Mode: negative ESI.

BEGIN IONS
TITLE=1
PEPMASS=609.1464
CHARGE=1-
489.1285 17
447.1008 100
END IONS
The ion is C27H29O16-. Elutes at 36.1 min. Collision energy 35.

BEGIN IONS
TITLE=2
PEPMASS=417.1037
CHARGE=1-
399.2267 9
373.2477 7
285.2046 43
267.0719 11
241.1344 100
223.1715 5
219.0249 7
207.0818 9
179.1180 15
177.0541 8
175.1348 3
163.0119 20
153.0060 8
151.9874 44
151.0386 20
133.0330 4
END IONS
Ion formula probably C17H21O12-. This scan alone may not settle the call. Much of the strong signal is not assigned to this ion. Elutes at 36.1 min. Collision energy 35.

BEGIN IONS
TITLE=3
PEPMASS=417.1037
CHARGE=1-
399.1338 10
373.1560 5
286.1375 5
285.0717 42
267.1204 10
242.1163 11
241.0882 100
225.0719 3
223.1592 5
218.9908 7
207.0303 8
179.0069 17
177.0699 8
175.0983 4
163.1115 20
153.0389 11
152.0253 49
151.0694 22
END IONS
Ion formula probably C17H21O12-. This scan alone may not settle the call. Elutes at 36.1 min. Collision energy 35.

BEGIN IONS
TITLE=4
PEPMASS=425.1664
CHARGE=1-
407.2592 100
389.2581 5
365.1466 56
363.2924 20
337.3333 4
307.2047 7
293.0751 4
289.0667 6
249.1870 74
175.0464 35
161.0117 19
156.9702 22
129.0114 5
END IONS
Ion formula probably C17H29O12-. Elutes at 36.1 min. Collision energy 35.

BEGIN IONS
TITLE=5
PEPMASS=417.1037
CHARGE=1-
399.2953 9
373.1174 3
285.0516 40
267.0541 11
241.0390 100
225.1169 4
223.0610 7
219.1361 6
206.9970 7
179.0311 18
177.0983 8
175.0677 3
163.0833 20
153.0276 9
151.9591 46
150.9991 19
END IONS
Ion formula probably C17H21O12-. This scan alone may not settle the call. Elutes at 36.1 min. Collision energy 35.

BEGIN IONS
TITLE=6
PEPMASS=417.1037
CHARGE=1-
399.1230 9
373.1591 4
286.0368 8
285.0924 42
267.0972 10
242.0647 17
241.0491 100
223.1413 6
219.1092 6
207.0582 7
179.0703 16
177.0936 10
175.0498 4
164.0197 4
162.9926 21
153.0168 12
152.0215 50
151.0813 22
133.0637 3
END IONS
Ion formula probably C17H21O12-. This scan alone may not settle the call. Elutes at 36.1 min. Collision energy 35.

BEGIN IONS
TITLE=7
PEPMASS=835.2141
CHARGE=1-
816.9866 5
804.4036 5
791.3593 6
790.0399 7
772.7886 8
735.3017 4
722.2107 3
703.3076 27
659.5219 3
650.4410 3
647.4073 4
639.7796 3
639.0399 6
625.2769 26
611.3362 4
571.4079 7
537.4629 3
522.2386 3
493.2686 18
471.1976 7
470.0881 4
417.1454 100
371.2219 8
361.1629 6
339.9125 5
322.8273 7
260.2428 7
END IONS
Ion formula probably C34H43O24-. This scan alone may not settle the call. Elutes at 36.1 min. Collision energy 35.

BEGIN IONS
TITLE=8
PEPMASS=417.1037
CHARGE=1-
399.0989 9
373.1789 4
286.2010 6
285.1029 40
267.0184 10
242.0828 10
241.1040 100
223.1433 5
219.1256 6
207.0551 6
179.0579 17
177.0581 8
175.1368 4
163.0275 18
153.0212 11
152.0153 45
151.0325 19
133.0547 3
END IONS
Ion formula probably C17H21O12-. This scan alone may not settle the call. Much of the strong signal is not assigned to this ion. Elutes at 36.1 min. Collision energy 35.

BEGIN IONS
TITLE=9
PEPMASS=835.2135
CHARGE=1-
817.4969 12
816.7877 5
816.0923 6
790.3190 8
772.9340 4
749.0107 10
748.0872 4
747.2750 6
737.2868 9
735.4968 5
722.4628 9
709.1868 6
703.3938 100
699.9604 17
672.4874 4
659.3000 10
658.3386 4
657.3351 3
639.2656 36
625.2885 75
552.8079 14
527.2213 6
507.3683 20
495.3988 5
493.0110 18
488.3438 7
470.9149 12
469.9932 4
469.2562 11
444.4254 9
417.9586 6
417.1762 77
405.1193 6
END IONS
Ion formula probably C34H43O24-. This scan alone may not settle the call. Much of the strong signal is not assigned to this ion. Elutes at 36.2 min. Collision energy 35.

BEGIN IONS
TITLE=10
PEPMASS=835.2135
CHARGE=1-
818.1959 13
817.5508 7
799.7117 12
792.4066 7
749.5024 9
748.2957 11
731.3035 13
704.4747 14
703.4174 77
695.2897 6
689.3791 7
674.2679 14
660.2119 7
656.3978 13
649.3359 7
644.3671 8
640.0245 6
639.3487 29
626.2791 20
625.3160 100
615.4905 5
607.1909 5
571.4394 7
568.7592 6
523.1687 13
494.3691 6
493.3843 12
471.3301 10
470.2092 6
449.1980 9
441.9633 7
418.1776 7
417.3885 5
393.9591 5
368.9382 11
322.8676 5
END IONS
Ion formula probably C34H43O24-. This scan alone may not settle the call. Much of the strong signal is not assigned to this ion. Elutes at 36.2 min. Collision energy 35.

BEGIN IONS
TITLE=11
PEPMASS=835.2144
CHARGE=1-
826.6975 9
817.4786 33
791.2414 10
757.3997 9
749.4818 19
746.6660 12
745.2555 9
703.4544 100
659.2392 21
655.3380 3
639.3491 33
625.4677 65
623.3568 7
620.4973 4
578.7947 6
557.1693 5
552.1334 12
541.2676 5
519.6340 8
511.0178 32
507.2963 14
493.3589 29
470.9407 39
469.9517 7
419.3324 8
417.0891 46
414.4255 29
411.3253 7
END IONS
Ion formula probably C34H43O24-. This scan alone may not settle the call. Much of the strong signal is not assigned to this ion. Elutes at 36.2 min. Collision energy 35.

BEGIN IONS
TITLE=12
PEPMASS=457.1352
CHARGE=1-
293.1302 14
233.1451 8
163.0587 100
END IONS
The ion is C20H25O12-. This scan alone may not settle the call. Much of the strong signal is not assigned to this ion. Elutes at 36.2 min. Collision energy 35.

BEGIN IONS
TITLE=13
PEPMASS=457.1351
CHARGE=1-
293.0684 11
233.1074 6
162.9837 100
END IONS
The ion is C20H25O12-. This scan alone may not settle the call. Much of the strong signal is not assigned to this ion. Elutes at 36.2 min. Collision energy 35.

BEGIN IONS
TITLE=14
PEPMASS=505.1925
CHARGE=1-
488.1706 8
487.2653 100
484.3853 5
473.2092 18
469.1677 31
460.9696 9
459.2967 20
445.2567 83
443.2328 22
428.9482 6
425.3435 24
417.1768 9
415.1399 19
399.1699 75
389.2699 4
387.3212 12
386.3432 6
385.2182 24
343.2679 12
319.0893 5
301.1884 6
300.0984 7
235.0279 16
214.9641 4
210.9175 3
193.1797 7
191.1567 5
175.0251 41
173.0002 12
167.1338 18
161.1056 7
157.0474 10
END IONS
Ion formula probably C22H33O13-. Much of the strong signal is not assigned to this ion. Elutes at 36.3 min. Collision energy 35.

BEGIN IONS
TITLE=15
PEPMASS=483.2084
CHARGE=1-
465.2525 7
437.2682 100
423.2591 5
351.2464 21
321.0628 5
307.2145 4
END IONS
Ion formula probably C20H35O13-. This scan alone may not settle the call. Much of the strong signal is not assigned to this ion. Elutes at 36.3 min. Collision energy 35.

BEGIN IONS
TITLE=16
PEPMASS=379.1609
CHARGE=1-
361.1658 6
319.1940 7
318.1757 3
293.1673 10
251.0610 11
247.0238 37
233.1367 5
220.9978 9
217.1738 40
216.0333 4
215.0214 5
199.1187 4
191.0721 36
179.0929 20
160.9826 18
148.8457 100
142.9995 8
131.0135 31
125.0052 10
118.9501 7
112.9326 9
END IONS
The ion is C16H27O10-. This scan alone may not settle the call. Much of the strong signal is not assigned to this ion. Elutes at 36.3 min. Collision energy 35.

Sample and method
Listed for the study as a whole: Petroselinum crispum, blank sample
Instrument: LTQ-FT (Thermo Fisher Scientific)
Run details: tissue: shoot; cultivar: Paramount; treatment: greenhouse grown, 34S labeled; organism: Petroselinum crispum
Title: LC-MS analysis of parsley
